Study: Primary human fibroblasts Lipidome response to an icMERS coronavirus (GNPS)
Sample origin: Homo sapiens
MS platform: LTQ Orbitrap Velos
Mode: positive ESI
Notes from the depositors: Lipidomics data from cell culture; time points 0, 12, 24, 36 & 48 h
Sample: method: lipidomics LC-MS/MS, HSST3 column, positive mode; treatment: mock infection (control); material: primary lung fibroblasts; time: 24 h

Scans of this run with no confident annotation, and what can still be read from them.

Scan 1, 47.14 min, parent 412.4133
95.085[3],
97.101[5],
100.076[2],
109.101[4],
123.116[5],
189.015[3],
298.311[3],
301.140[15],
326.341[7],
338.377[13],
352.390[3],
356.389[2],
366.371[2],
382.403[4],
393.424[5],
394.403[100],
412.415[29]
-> Ion C26H54NO2+, likely [M+H]+ of C26H53NO2; structure open. This scan alone may not settle the call.
Peaks:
412.415 = precursor
394.403 = C26H52NO+
382.403 = C25H52NO+
338.377 = C23H48N+
326.341 = C21H44NO+
123.116 = C9H15+
109.101 = C8H13+
97.101 = C7H13+

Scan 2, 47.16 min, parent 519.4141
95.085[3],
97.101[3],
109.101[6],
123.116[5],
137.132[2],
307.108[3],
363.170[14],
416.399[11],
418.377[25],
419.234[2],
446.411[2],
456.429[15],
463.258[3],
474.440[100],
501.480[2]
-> Fragments with one fitting formula: 123.116 C9H15+, 109.101 C8H13+.

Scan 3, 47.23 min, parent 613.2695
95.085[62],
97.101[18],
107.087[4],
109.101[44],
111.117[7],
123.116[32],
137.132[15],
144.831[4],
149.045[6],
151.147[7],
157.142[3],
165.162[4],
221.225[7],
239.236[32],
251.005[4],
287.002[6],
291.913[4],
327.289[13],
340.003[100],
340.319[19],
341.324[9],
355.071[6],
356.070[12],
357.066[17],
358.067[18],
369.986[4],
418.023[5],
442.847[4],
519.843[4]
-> Fragments with one fitting formula: 151.147 C11H19+, 137.132 C10H17+, 123.116 C9H15+, 111.117 C8H15+, 109.101 C8H13+, 97.101 C7H13+, 95.085 C7H11+.

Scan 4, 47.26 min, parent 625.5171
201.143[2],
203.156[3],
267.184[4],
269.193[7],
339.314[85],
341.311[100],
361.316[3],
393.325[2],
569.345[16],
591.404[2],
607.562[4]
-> Ion formula C41H69O4+; adduct and structure open. This scan alone may not settle the call. Some main peaks are unassigned, so the spectrum may be mixed.

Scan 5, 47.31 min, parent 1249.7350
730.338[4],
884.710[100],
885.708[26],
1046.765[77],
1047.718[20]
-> Tentatively CCCCCCCCCCCCCC=CC(O)C(COC1OC(CO)C(OC2OC(CO)C(OC3OC(CO)C(O)C(O)C3NC(C)=O)C(OC3OC(CO)C(O)C(O)C3O)C2O)C(O)C1O)NC(=O)CCCCCCCCCCCCCCC or a related isomer (C60H110N2O23, [M+Na]+). Class: Sphingolipids. This scan alone may not settle the call.

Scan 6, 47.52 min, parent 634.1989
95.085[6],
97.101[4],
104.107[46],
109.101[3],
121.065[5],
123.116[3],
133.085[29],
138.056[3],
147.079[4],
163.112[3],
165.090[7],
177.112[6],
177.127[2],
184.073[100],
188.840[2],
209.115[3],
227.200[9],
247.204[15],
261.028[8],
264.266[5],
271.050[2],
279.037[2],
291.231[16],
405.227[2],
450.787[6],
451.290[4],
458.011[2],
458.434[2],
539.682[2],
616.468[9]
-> Formula candidates: C30H33N3NaO11+ 0.08. Fragments with one fitting formula: 104.107 C5H14NO+, 95.085 C7H11+. Often a marker: 104.107 (choline); isomers are possible.

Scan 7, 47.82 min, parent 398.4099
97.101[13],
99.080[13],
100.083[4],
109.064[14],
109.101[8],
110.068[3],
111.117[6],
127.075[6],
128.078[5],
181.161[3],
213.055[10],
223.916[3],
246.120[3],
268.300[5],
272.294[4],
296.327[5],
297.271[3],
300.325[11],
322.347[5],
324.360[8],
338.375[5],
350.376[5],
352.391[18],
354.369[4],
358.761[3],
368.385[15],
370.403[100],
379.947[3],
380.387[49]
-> Fragments with one fitting formula: 111.117 C8H15+, 109.101 C8H13+, 99.080 C6H11O+, 97.101 C7H13+.

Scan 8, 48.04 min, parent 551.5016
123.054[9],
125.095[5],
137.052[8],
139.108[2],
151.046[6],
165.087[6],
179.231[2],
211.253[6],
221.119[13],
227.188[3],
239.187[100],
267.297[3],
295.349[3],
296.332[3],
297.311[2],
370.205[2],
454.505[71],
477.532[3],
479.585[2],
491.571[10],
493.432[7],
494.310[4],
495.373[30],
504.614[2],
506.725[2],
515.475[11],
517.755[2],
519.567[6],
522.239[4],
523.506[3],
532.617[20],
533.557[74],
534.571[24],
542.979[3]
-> Ion formula C35H67O4+; adduct and structure open. This scan alone may not settle the call.
